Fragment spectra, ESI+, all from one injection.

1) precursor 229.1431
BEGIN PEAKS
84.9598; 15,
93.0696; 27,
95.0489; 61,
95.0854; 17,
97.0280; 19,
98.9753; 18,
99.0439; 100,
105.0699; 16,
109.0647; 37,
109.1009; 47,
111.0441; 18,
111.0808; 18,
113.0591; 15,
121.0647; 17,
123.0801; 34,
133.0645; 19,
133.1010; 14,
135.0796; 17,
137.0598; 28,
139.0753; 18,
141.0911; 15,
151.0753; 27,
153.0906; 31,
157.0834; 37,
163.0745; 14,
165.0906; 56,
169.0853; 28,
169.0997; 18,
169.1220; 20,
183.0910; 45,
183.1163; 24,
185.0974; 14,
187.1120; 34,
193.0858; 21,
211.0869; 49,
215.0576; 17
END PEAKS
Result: Ion C12H21O4+, likely [M+H]+ of C12H20O4; structure open. Retention 134 s.
Fragment ions: 93.0696 = C7H9+; 95.0489 = C6H7O+; 95.0854 = C7H11+; 97.0280 = C5H5O2+; 99.0439 = C5H7O2+; 105.0699 = C8H9+; 109.0647 = C7H9O+; 109.1009 = C8H13+; 111.0441 = C6H7O2+; 111.0808 = C7H11O+; 113.0591 = C6H9O2+; 121.0647 = C8H9O+; 133.0645 = C9H9O+; 133.1010 = C10H13+; 139.0753 = C8H11O2+; 141.0911 = C8H13O2+; 151.0753 = C9H11O2+; 153.0906 = C9H13O2+; 163.0745 = C10H11O2+; 165.0906 = C10H13O2+; 169.0853 = C9H13O3+; 169.1220 = C10H17O2+

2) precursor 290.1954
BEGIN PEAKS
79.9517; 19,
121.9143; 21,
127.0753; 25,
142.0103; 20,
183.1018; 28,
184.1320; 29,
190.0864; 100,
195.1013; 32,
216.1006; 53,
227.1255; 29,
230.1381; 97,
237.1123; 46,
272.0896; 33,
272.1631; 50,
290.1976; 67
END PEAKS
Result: Ion formula probably C14H28NO5+. A better scan would help confirm this. Retention 137 s.

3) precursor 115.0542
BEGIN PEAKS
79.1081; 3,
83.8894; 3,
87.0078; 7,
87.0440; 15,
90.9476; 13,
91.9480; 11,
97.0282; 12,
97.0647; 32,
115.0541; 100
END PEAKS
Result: No formula scored well. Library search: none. Retention 139 s.

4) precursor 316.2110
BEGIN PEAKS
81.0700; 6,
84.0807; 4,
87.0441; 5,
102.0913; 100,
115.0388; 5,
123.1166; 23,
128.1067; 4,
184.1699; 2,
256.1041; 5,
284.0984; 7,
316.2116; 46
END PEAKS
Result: Ion C16H30NO5+, likely [M+H]+ of C16H29NO5; structure open. Retention 120 s.
Possible structures for C16H29NO5 [M+H]+ (probability): COC(=O)CCC(=O)OCCN1C(C)(C)CC(O)CC1(C)C: 0.11; CC1(C)CC(OC(=O)CCCC(=O)O)CC(C)(C)N1CCO (in silico): 0.03; COC(=O)CCC(=O)OC1CC(C)(C)N(CCO)C(C)(C)C1 (in silico): 0.03; something else: 0.83
Fragment ions: 81.0700 = C6H9+; 84.0807 = C5H10N+; 87.0441 = C4H7O2+; 102.0913 = C5H12NO+; 115.0388 = C5H7O3+; 123.1166 = C9H15+; 128.1067 = C7H14NO+; 316.2116 = C16H30NO5+ (precursor)

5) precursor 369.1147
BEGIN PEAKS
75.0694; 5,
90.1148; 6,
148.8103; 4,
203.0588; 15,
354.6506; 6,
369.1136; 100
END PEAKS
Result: Ion formula probably C15H22NaO9+. A better scan would help confirm this. Retention 119 s.

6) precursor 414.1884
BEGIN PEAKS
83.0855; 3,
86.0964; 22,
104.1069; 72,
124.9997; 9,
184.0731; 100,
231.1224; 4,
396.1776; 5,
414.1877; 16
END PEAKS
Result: A weak lead: LPC 8:1;O2, C16H32NO9P, [M+H]+. Retention 129 s.
Fragment ions: 86.0964 = C5H12N+; 104.1069 = C5H14NO+; 124.9997 = C2H6O4P+; 184.0731 = C5H15NO4P+; 396.1776 = C16H31NO8P+; 414.1877 = C16H33NO9P+ (precursor)

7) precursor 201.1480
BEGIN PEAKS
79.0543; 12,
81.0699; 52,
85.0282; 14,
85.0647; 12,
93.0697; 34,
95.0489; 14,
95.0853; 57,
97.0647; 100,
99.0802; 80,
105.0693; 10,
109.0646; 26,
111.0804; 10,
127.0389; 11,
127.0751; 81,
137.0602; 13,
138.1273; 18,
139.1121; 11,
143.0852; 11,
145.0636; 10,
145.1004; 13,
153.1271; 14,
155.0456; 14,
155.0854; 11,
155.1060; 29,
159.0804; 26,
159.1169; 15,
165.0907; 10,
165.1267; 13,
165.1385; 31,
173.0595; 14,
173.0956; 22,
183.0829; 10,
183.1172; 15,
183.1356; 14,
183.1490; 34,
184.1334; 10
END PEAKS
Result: Ion C11H21O3+, likely [M+H]+ of C11H20O3; structure open. Retention 139 s.
Fragment ions: 79.0543 = C6H7+; 81.0699 = C6H9+; 85.0282 = C4H5O2+; 85.0647 = C5H9O+; 93.0697 = C7H9+; 95.0489 = C6H7O+; 95.0853 = C7H11+; 97.0647 = C6H9O+; 99.0802 = C6H11O+; 105.0693 = C8H9+; 109.0646 = C7H9O+; 111.0804 = C7H11O+; 127.0751 = C7H11O2+; 139.1121 = C9H15O+; 153.1271 = C10H17O+; 155.1060 = C9H15O2+; 165.1267 = C11H17O+

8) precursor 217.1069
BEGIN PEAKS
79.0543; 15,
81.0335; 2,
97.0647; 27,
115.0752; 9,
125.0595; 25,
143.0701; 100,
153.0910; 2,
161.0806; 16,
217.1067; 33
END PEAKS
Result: Ion formula probably C10H17O5+. Retention 125 s.
Fragment ions: 79.0543 = C6H7+; 97.0647 = C6H9O+; 115.0752 = C6H11O2+; 125.0595 = C7H9O2+; 143.0701 = C7H11O3+; 161.0806 = C7H13O4+; 217.1067 = C10H17O5+ (precursor)

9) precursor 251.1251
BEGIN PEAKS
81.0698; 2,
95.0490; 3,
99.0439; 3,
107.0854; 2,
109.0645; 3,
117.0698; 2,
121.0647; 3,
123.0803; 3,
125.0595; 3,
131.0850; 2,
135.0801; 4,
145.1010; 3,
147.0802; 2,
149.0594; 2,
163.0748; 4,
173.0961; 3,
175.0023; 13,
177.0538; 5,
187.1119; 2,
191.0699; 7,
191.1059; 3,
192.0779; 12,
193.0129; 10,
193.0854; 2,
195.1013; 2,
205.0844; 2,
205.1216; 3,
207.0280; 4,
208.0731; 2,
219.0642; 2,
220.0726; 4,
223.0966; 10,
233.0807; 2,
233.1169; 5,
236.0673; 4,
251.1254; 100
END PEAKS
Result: Composition C12H20NaO4+; not identified further. Another ion of the same compound would help confirm this. Retention 125 s.

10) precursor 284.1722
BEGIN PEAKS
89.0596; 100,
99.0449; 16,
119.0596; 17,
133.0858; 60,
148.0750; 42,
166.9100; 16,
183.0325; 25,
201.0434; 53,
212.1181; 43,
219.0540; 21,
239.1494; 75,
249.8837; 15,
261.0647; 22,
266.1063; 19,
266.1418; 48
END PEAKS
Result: Ion formula probably C12H22N5O3+. A better scan would help confirm this. Retention 126 s.
Fragment ions: 99.0449 = C5H7O2+; 119.0596 = C7H7N2+; 148.0750 = C9H10NO+; 239.1494 = C11H19N4O2+

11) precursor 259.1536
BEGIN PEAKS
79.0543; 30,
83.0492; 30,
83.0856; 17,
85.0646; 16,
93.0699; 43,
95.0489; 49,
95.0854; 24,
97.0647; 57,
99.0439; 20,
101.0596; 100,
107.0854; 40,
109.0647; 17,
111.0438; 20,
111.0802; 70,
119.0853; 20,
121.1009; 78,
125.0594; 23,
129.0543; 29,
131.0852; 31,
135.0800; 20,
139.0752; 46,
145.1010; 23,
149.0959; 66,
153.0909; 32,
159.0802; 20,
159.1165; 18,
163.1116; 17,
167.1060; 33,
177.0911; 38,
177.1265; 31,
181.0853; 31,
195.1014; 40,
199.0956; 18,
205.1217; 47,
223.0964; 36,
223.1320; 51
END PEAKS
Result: Ion C13H23O5+, likely [M+H]+ of C13H22O5; structure open. Retention 140 s.
Fragment ions: 79.0543 = C6H7+; 83.0492 = C5H7O+; 83.0856 = C6H11+; 85.0646 = C5H9O+; 93.0699 = C7H9+; 95.0489 = C6H7O+; 95.0854 = C7H11+; 97.0647 = C6H9O+; 99.0439 = C5H7O2+; 101.0596 = C5H9O2+; 107.0854 = C8H11+; 109.0647 = C7H9O+; 111.0438 = C6H7O2+; 111.0802 = C7H11O+; 119.0853 = C9H11+; 125.0594 = C7H9O2+; 129.0543 = C6H9O3+; 131.0852 = C10H11+; 139.0752 = C8H11O2+; 145.1010 = C11H13+; 149.0959 = C10H13O+; 153.0909 = C9H13O2+; 159.0802 = C11H11O+; 159.1165 = C12H15+; 163.1116 = C11H15O+; 167.1060 = C10H15O2+; 177.0911 = C11H13O2+; 177.1265 = C12H17O+; 181.0853 = C10H13O3+; 195.1014 = C11H15O3+; 199.0956 = C10H15O4+; 205.1217 = C13H17O2+; 223.1320 = C13H19O3+

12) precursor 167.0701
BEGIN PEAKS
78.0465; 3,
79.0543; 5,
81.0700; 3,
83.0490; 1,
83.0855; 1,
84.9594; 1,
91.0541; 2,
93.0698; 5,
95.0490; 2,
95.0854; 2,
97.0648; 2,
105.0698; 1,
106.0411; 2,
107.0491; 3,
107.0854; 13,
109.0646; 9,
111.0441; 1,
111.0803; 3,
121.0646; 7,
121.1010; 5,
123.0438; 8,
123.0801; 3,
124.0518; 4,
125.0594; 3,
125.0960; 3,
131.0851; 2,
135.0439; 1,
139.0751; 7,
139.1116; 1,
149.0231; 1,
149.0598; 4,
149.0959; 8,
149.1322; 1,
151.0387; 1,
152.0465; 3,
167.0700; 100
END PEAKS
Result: Ion C9H11O3+, likely [M+H]+ of C9H10O3; structure open. Retention 121 s.
Fragment ions: 78.0465 = C6H6+•; 79.0543 = C6H7+; 81.0700 = C6H9+; 83.0490 = C5H7O+; 83.0855 = C6H11+; 91.0541 = C7H7+; 93.0698 = C7H9+; 95.0490 = C6H7O+; 95.0854 = C7H11+; 97.0648 = C6H9O+; 105.0698 = C8H9+; 106.0411 = C7H6O+•; 107.0491 = C7H7O+; 109.0646 = C7H9O+; 111.0441 = C6H7O2+; 111.0803 = C7H11O+; 121.0646 = C8H9O+; 123.0438 = C7H7O2+; 124.0518 = C7H8O2+•; 125.0594 = C7H9O2+; 135.0439 = C8H7O2+; 139.0751 = C8H11O2+; 149.0598 = C9H9O2+; 151.0387 = C8H7O3+; 152.0465 = C8H8O3+•; 167.0700 = C9H11O3+ (precursor)

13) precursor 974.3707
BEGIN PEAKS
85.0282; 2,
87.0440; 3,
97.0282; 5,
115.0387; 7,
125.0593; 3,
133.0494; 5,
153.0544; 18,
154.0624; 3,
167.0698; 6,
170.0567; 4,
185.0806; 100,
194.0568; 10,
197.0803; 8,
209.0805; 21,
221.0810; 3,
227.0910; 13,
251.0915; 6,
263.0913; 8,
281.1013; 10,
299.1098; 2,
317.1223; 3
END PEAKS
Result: Ion formula probably C40H64NO26+. Retention 131 s.
Fragment ions: 97.0282 = C5H5O2+; 115.0387 = C5H7O3+; 133.0494 = C5H9O4+; 153.0544 = C8H9O3+; 167.0698 = C9H11O3+; 185.0806 = C9H13O4+; 197.0803 = C10H13O4+; 209.0805 = C11H13O4+; 227.0910 = C11H15O5+; 251.0915 = C13H15O5+; 263.0913 = C14H15O5+; 281.1013 = C14H17O6+

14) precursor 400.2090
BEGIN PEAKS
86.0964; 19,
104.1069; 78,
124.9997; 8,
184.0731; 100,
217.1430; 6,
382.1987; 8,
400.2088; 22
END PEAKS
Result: A weak lead: LPC 8:0;O, C16H34NO8P, [M+H]+. Retention 131 s.
Fragment ions: 86.0964 = C5H12N+; 104.1069 = C5H14NO+; 124.9997 = C2H6O4P+; 184.0731 = C5H15NO4P+; 217.1430 = C11H21O4+; 382.1987 = C16H33NO7P+; 400.2088 = C16H35NO8P+ (precursor)

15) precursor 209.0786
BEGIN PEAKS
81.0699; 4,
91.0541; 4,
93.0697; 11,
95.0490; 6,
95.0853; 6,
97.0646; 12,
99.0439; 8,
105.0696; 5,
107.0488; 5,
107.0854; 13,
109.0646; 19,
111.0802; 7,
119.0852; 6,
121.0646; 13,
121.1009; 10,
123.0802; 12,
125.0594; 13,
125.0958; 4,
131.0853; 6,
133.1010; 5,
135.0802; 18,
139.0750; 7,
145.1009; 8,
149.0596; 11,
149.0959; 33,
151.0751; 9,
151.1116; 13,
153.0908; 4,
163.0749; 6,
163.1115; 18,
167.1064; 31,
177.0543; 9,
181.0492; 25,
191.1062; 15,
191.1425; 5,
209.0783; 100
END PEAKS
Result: Small ions: 119.0852 C9H11+, 107.0854 C8H11+, 95.0853 C7H11+, 93.0697 C7H9+, 81.0699 C6H9+. No formula scored well. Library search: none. Retention 140 s.

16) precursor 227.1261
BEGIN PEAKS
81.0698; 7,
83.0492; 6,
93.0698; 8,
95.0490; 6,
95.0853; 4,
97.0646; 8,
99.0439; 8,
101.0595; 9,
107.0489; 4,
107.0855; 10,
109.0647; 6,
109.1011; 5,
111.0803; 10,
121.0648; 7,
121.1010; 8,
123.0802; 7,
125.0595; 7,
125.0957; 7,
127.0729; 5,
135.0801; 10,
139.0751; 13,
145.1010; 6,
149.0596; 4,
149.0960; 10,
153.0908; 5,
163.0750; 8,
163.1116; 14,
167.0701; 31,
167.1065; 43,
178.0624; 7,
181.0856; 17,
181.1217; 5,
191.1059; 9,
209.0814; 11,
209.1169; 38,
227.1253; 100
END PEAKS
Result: Mass differences fit 2 H2O to 191.1059, CH2O2 to 181.1217. Small ions: 121.0648 C8H9O+, 109.1011 C8H13+, 107.0855 C8H11+, 95.0853 C7H11+, 93.0698 C7H9+, 83.0492 C5H7O+, 81.0698 C6H9+. No formula scored well. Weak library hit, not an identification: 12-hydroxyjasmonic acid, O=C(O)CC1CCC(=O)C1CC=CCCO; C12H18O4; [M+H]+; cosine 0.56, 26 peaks. Retention 123 s.

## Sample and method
Organism listed for the study: Homo sapiens
Mass spectrometer: Q Exactive
Material: surface swab
Setting: house
Extract: ethanol
Title: Homechem LCMS data
Keywords: human habitat, house, surfaces, kitchen, bathroom, living room
Repository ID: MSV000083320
